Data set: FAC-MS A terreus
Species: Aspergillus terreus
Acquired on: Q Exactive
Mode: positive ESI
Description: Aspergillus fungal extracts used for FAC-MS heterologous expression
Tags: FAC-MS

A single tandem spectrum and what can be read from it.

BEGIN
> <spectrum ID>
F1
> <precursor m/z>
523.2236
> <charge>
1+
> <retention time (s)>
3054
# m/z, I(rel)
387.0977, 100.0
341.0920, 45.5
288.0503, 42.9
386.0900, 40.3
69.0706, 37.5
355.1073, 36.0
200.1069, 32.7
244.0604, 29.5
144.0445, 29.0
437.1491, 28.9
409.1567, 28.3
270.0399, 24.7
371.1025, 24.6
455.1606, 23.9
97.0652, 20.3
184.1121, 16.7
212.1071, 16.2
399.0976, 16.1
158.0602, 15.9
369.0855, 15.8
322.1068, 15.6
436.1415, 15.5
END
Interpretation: Fragments with one fitting formula: 97.0652 C6H9O+.
